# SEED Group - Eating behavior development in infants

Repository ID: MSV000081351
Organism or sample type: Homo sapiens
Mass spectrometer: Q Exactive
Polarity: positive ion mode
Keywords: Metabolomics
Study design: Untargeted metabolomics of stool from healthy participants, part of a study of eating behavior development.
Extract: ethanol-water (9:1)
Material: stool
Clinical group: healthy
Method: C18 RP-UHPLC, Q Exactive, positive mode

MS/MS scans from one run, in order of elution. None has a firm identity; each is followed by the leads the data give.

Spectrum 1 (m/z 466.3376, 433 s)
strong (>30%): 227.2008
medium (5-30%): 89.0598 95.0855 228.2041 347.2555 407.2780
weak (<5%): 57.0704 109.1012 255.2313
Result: Tentative formulas, best first: C23H48NO8+ 0.19. Small ions: 95.0855 C7H11+, 89.0598 C4H9O2+.

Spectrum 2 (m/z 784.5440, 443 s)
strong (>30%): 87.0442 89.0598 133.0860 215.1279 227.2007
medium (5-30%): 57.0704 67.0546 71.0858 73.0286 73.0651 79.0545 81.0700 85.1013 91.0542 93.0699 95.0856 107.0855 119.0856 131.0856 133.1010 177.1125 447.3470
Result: Ion C39H78NO14+, likely [M+NH4]+ of C39H74O14; structure open. A better scan would help confirm this. (p = 0.82).
Peaks:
227.2007: C14H27O2+
215.1279: C11H19O4+
177.1125: C8H17O4+
131.0856: C10H11+
119.0856: C9H11+
107.0855: C8H11+
95.0856: C7H11+
93.0699: C7H9+
91.0542: C7H7+
89.0598: C4H9O2+
87.0442: C4H7O2+
85.1013: C6H13+
81.0700: C6H9+
79.0545: C6H7+
73.0651: C4H9O+
73.0286: C3H5O2+
71.0858: C5H11+
67.0546: C5H7+
57.0704: C4H9+

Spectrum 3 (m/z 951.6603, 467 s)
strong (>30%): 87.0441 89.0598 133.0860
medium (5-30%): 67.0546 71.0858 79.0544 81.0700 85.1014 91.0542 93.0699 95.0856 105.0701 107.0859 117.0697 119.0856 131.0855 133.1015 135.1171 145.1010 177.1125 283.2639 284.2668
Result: Small ions: 145.1010 C11H13+, 135.1171 C10H15+, 131.0855 C10H11+, 119.0856 C9H11+, 117.0697 C9H9+, 107.0859 C8H11+, 105.0701 C8H9+, 95.0856 C7H11+, 93.0699 C7H9+, 91.0542 C7H7+, 89.0598 C4H9O2+, 87.0441 C4H7O2+, 85.1014 C6H13+, 81.0700 C6H9+, 79.0544 C6H7+, 71.0858 C5H11+, 67.0546 C5H7+. Often a marker: 91.0542 (benzyl or tropylium), 89.0598 (polyethylene glycol unit); isomers are possible.

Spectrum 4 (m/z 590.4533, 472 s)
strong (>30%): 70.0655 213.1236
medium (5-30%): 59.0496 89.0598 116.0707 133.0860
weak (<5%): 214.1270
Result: Tentative formulas, best first: C34H60N3O5+ 0.21. Small ions: 116.0707 C5H10NO2+, 89.0598 C4H9O2+, 70.0655 C4H8N+, 59.0496 C3H7O+. Often a marker: 70.0655 (proline immonium); isomers are possible.

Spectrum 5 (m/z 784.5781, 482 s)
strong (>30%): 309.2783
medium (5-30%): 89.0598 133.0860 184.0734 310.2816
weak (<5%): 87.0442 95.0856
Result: Ion C40H82NO13+, likely [M+NH4]+ of C40H78O13; structure open. A better scan would help confirm this. (p = 0.85).
Structure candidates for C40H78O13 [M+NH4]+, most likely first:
0.16 CCCCCCCCC=CCCCCCCCC(=O)OCCOCCOCCOCCOCCOCCOCCOCCOCCOCCOCCO (in silico)
0.84 not listed
Peaks:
309.2783: C20H37O2+
184.0734: C9H12O4+•
95.0856: C7H11+
89.0598: C4H9O2+
87.0442: C4H7O2+

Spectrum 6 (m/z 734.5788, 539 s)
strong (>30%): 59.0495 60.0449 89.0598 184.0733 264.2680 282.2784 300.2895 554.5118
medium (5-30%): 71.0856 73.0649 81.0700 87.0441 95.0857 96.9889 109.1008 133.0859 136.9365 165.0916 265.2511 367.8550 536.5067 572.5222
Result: Small ions: 165.0916 C10H13O2+, 109.1008 C8H13+, 95.0857 C7H11+, 89.0598 C4H9O2+, 87.0441 C4H7O2+, 81.0700 C6H9+, 73.0649 C4H9O+, 71.0856 C5H11+, 60.0449 C2H6NO+, 59.0495 C3H7O+. Often a marker: 89.0598 (polyethylene glycol unit); isomers are possible.

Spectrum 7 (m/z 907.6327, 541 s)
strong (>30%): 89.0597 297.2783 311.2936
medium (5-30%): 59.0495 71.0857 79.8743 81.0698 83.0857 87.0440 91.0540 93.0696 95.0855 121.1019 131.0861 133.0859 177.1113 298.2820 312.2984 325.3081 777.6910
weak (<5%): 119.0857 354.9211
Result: Small ions: 131.0861 C10H11+, 121.1019 C9H13+, 95.0855 C7H11+, 93.0696 C7H9+, 91.0540 C7H7+, 89.0597 C4H9O2+, 87.0440 C4H7O2+, 83.0857 C6H11+, 81.0698 C6H9+, 71.0857 C5H11+, 59.0495 C3H7O+. Often a marker: 89.0597 (polyethylene glycol unit); isomers are possible.
